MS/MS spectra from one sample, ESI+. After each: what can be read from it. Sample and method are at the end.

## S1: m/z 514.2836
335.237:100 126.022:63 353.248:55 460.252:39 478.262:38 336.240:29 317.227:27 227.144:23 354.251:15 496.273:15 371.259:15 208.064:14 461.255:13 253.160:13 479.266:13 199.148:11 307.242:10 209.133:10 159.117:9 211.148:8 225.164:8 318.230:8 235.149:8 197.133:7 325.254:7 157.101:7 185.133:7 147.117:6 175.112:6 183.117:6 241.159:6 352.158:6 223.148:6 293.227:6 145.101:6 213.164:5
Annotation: Likely 7-oxo-taurodeoxycholate, CC(CCC(=O)NCCS(=O)(=O)O)C1CCC2C3C(=O)CC4CC(O)CCC4(C)C3CC(O)C12C (C26H43NO7S, [M+H]+). Class: Steroids and steroid derivatives. Confidence 0.70. It comes off at 243 s.
Fragment ions: 496.273 = C26H42NO6S+; 478.262 = C26H40NO5S+; 371.259 = C24H35O3+; 353.248 = C24H33O2+; 335.237 = C24H31O+; 325.254 = C23H33O+; 317.227 = C24H29+; 307.242 = C23H31+; 253.160 = C18H21O+; 241.159 = C17H21O+; 235.149 = C18H19+; 227.144 = C16H19O+; 225.164 = C17H21+; 223.148 = C17H19+; 213.164 = C16H21+; 211.148 = C16H19+; 209.133 = C16H17+; 208.064 = C7H14NO4S+ from *C(C)CCC(=O)NCCS(=O)(=O)O; 199.148 = C15H19+; 197.133 = C15H17+; 185.133 = C14H17+; 183.117 = C14H15+; 159.117 = C12H15+; 157.101 = C12H13+; 145.101 = C11H13+; 126.022 = C2H8NO3S+
Candidates for C26H43NO7S [M+H]+, with the chance of each: 7-oxo-taurodeoxycholate, CC(CCC(=O)NCCS(=O)(=O)O)C1CCC2C3C(=O)CC4CC(O)CCC4(C)C3CC(O)C12C, p=0.70; none of these, p=0.30

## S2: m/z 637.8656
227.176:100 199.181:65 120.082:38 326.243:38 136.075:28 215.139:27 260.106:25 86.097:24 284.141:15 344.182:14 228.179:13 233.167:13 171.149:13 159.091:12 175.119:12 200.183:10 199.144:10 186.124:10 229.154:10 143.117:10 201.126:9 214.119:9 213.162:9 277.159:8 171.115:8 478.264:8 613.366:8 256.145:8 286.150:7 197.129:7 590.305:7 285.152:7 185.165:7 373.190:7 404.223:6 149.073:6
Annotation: Small ions: 86.097 C5H12N+. It comes off at 245 s.

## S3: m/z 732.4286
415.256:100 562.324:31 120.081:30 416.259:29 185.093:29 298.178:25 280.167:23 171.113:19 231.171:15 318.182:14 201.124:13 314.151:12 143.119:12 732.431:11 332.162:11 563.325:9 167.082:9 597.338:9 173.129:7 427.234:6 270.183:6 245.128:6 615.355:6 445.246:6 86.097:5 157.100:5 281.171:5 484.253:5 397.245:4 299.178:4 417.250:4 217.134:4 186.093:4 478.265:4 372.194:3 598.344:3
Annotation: Best ion formula, uncertain: C36H58N7O9+. This scan alone may not settle the call. Confidence 0.59. It comes off at 246 s.
Fragment ions: 732.431 = C36H58N7O9+ (precursor); 484.253 = C20H34N7O7+; 314.151 = C17H20N3O3+; 299.178 = C18H23N2O2+; 280.167 = C14H22N3O3+; 270.183 = C13H24N3O3+; 201.124 = C9H17N2O3+; 185.093 = C8H13N2O3+; 167.082 = C8H11N2O2+; 143.119 = C7H15N2O+; 86.097 = C5H12N+

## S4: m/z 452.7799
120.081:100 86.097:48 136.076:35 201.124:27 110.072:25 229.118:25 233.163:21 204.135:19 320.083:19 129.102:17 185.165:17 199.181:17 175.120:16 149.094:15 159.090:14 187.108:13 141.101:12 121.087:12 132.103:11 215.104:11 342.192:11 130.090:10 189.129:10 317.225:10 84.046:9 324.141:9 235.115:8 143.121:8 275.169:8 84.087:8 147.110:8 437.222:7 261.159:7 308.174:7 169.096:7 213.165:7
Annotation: Small ions: 86.097 C5H12N+, 84.046 C4H6NO+. It comes off at 247 s.

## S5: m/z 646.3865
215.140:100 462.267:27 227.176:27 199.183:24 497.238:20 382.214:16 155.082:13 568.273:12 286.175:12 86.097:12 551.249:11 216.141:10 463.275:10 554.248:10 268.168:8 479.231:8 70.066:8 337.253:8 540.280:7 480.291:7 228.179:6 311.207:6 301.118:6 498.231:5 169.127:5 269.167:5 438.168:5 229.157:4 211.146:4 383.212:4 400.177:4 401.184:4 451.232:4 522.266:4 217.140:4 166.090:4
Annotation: Small ions: 86.097 C5H12N+, 70.066 C4H8N+. It comes off at 255 s.

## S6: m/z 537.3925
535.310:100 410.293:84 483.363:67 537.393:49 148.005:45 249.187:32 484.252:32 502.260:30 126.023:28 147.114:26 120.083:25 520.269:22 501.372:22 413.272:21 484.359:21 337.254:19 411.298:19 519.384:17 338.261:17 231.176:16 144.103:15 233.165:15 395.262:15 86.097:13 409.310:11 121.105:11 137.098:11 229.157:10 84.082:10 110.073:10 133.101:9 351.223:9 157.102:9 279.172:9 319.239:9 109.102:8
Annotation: Likely formula C30H52N2O6 ([M+H]+, ion C30H53N2O6+). This scan alone may not settle the call. Confidence 0.79. It comes off at 266 s.
Fragment ions: 537.393 = C30H53N2O6+ (precursor); 519.384 = C30H51N2O5+; 501.372 = C30H49N2O4+; 483.363 = C30H47N2O3+; 410.293 = C23H40NO5+; 337.254 = C19H33N2O3+; 319.239 = C19H31N2O2+; 279.172 = C15H23N2O3+; 249.187 = C16H25O2+; 233.165 = C14H21N2O+; 231.176 = C16H23O+; 229.157 = C11H21N2O3+; 157.102 = C12H13+; 144.103 = C7H14NO2+; 133.101 = C10H13+; 109.102 = C8H13+; 86.097 = C5H12N+; 84.082 = C5H10N+
Candidates for C30H52N2O6 [M+H]+, with the chance of each: Lys-CA, CC(CCC(=O)NC(CCCCN)C(=O)O)C1CCC2C3C(O)CC4CC(O)CCC4(C)C3CC(O)C12C, p=0.12; none of these, p=0.88

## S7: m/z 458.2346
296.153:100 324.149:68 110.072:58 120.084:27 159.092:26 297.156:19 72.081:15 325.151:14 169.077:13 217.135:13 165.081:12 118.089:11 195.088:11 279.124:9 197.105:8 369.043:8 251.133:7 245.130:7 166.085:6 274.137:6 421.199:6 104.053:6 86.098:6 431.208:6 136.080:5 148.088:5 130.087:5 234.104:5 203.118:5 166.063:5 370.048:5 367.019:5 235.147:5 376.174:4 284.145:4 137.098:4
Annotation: Small ions: 86.098 C5H12N+, 72.081 C4H10N+. It comes off at 266 s.

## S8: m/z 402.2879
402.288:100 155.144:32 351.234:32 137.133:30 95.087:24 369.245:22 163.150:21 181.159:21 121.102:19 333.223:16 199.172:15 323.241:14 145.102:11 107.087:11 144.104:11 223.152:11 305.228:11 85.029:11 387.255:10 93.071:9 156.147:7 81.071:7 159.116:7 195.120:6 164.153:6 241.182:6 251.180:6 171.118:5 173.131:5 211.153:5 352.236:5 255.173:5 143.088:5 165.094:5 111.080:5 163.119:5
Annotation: Likely formula C21H39NO6 ([M+H]+, ion C21H40NO6+). Confidence 0.72. It comes off at 278 s.
Fragment ions: 402.288 = C21H40NO6+ (precursor); 241.182 = C14H25O3+; 199.172 = C12H23O2+; 181.159 = C12H21O+; 171.118 = C13H15+; 163.150 = C12H19+; 155.144 = C10H19O+; 145.102 = C11H13+; 144.104 = C7H14NO2+; 143.088 = C11H11+; 137.133 = C10H17+; 121.102 = C9H13+; 111.080 = C7H11O+; 107.087 = C8H11+; 95.087 = C7H11+; 93.071 = C7H9+; 85.029 = C4H5O2+; 81.071 = C6H9+

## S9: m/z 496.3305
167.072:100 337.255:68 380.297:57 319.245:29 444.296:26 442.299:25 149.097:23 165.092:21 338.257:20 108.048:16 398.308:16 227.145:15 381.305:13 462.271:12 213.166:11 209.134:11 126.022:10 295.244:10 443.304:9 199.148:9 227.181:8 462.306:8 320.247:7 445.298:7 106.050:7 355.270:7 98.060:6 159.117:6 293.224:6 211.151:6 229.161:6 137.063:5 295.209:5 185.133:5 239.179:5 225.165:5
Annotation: [M+H]+ of C27H45NO7; a weak lead is Ser-CA, CC(CCC(=O)NC(CO)C(=O)O)C1CCC2C3C(O)CC4CC(O)CCC4(C)C3CC(O)C12C or something close to it. Confidence 0.65. It comes off at 278 s.
Fragment ions: 444.296 = C23H42NO7+; 442.299 = C27H40NO4+; 398.308 = C26H40NO2+; 380.297 = C26H38NO+; 337.255 = C24H33O+; 319.245 = C24H31+; 229.161 = C16H21O+; 227.181 = C17H23+; 227.145 = C16H19O+; 225.165 = C17H21+; 213.166 = C16H21+; 211.151 = C16H19+; 209.134 = C16H17+; 199.148 = C15H19+; 185.133 = C14H17+; 167.072 = C9H11O3+; 165.092 = C10H13O2+; 159.117 = C12H15+; 149.097 = C10H13O+; 106.050 = C3H8NO3+; 98.060 = C5H8NO+

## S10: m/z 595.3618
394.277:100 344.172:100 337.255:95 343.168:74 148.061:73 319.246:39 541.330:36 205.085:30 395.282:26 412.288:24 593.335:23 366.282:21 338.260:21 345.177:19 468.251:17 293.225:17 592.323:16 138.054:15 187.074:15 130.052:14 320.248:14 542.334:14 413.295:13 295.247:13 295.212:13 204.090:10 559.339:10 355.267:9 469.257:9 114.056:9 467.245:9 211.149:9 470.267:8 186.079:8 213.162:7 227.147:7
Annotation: Likely formula C31H50N2O9 ([M+H]+, ion C31H51N2O9+). Class: Steroids and steroid derivatives. Confidence 0.94. It comes off at 279 s.
Fragment ions: 559.339 = C31H47N2O7+; 541.330 = C31H45N2O6+; 469.257 = C23H37N2O8+; 412.288 = C26H38NO3+; 366.282 = C25H36NO+; 355.267 = C24H35O2+; 344.172 = C16H26NO7+; 337.255 = C24H33O+; 319.246 = C24H31+; 295.212 = C14H31O6+; 293.225 = C17H29N2O2+; 213.162 = C11H21N2O2+; 211.149 = C16H19+; 205.085 = C7H13N2O5+; 204.090 = C8H14NO5+; 148.061 = C5H10NO4+; 130.052 = C5H8NO3+; 114.056 = C5H8NO2+
Candidates for C31H50N2O9 [M+H]+, with the chance of each: CC(CCC(=O)NCC(=O)NC(CCC(=O)O)C(=O)O)C1CCC2C3C(O)CC4CC(O)CCC4(C)C3CC(O)C12C (in silico), p=0.21; none of these, p=0.79

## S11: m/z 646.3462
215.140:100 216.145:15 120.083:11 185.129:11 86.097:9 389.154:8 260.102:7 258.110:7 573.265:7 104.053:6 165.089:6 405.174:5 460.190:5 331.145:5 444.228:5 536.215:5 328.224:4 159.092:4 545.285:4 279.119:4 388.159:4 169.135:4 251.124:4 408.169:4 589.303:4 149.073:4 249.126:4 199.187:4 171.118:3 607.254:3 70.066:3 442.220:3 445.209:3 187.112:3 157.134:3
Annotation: Best ion formula, uncertain: C27H48N7O11+. The call may need more than this one scan. Confidence 0.60. It comes off at 284 s.
Fragment ions: 545.285 = C24H41N4O10+; 444.228 = C21H34NO9+; 405.174 = C14H25N6O8+; 389.154 = C11H25N4O11+; 331.145 = C21H19N2O2+; 260.102 = C8H14N5O5+; 215.140 = C10H19N2O3+; 185.129 = C9H17N2O2+; 169.135 = C9H17N2O+; 159.092 = C10H11N2+; 86.097 = C5H12N+

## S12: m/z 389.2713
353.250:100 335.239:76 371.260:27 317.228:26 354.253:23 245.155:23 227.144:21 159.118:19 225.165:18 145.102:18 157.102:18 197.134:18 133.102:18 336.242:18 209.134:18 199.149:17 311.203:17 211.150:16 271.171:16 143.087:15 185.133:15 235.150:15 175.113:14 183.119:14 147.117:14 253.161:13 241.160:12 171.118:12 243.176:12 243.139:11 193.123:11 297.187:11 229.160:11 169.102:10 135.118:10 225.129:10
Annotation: Likely 7-Ketodeoxycholic acid, CC(CCC(=O)O)C1CCC2C3C(=O)CC4CC(O)CCC4(C)C3CC(O)C12C (C24H38O5, [M+H-H2O]+). Class: Steroids and steroid derivatives. Confidence 0.74. It comes off at 293 s.
Fragment ions: 371.260 = C24H35O3+; 353.250 = C24H33O2+; 335.239 = C24H31O+; 317.228 = C24H29+; 311.203 = C21H27O2+; 271.171 = C18H23O2+; 245.155 = C16H21O2+; 243.176 = C17H23O+; 243.139 = C16H19O2+; 241.160 = C17H21O+; 229.160 = C16H21O+; 227.144 = C16H19O+; 225.165 = C17H21+; 211.150 = C16H19+; 209.134 = C16H17+; 199.149 = C15H19+; 197.134 = C15H17+; 193.123 = C12H17O2+; 185.133 = C14H17+; 183.119 = C14H15+; 171.118 = C13H15+; 169.102 = C13H13+; 159.118 = C12H15+; 157.102 = C12H13+; 145.102 = C11H13+; 143.087 = C11H11+; 135.118 = C10H15+; 133.102 = C10H13+
Candidates, with the chance of each: 7-Ketodeoxycholic acid, CC(CCC(=O)O)C1CCC2C3C(=O)CC4CC(O)CCC4(C)C3CC(O)C12C as [M+H-H2O]+, p=0.74; 9(11),(5beta)-Cholenic acid-3alpha-ol-12-one, CC(CCC(=O)O)C1CCC2C3CCC4CC(O)CCC4(C)C3=CC(=O)C12C as [M+H]+, p=0.04; none of these, p=0.22

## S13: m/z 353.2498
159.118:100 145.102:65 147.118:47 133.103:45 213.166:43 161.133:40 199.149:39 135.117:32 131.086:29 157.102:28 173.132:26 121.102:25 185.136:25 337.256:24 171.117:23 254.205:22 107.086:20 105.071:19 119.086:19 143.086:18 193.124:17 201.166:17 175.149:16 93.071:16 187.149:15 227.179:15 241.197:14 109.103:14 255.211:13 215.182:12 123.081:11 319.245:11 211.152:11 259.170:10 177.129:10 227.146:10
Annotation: The ion is C24H33O2+. This scan alone may not settle the call. Confidence 0.98. It comes off at 296 s.
Fragment ions: 259.170 = C17H23O2+; 255.211 = C19H27+; 241.197 = C18H25+; 227.179 = C17H23+; 227.146 = C16H19O+; 215.182 = C16H23+; 213.166 = C16H21+; 201.166 = C15H21+; 199.149 = C15H19+; 193.124 = C12H17O2+; 187.149 = C14H19+; 177.129 = C12H17O+; 175.149 = C13H19+; 171.117 = C13H15+; 161.133 = C12H17+; 159.118 = C12H15+; 157.102 = C12H13+; 145.102 = C11H13+; 143.086 = C11H11+; 135.117 = C10H15+; 133.103 = C10H13+; 131.086 = C10H11+; 123.081 = C8H11O+; 121.102 = C9H13+; 119.086 = C9H11+; 109.103 = C8H13+; 107.086 = C8H11+; 105.071 = C8H9+; 93.071 = C7H9+

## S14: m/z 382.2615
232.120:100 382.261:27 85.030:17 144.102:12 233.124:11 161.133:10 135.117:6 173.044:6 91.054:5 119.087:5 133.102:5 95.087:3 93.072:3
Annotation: Likely formula C21H35NO5 ([M+H]+, ion C21H36NO5+). Class: Fatty Acyls. Confidence 0.76. It comes off at 300 s.
Fragment ions: 382.261 = C21H36NO5+ (precursor); 232.120 = C10H18NO5+; 161.133 = C12H17+; 144.102 = C7H14NO2+; 135.117 = C10H15+; 133.102 = C10H13+; 119.087 = C9H11+; 91.054 = C7H7+; 85.030 = C4H5O2+

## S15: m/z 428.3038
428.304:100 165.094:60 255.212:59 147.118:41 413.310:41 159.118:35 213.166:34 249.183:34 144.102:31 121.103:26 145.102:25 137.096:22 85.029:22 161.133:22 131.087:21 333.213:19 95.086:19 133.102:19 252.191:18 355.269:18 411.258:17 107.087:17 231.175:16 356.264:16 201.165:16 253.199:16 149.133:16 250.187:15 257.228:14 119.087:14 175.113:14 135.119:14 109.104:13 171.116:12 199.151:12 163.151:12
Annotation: The ion is C23H42NO6+. Confidence 0.93. It comes off at 301 s.
Fragment ions: 428.304 = C23H42NO6+ (precursor); 231.175 = C16H23O+; 213.166 = C16H21+; 201.165 = C15H21+; 199.151 = C15H19+; 163.151 = C12H19+; 161.133 = C12H17+; 159.118 = C12H15+; 149.133 = C11H17+; 145.102 = C11H13+; 144.102 = C7H14NO2+; 137.096 = C9H13O+; 135.119 = C10H15+; 133.102 = C10H13+; 131.087 = C10H11+; 121.103 = C9H13+; 119.087 = C9H11+; 107.087 = C8H11+; 95.086 = C7H11+; 85.029 = C4H5O2+

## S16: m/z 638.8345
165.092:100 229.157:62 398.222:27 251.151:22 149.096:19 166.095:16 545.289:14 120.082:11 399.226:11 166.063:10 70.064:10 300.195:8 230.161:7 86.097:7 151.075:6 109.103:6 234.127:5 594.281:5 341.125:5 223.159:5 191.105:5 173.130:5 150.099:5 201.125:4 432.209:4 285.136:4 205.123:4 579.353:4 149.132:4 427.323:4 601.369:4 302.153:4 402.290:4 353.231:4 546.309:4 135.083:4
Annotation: Small ions: 109.103 C8H13+, 86.097 C5H12N+, 70.064 C4H8N+. It comes off at 308 s.

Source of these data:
Species: Mus musculus
Instrument: impact
Study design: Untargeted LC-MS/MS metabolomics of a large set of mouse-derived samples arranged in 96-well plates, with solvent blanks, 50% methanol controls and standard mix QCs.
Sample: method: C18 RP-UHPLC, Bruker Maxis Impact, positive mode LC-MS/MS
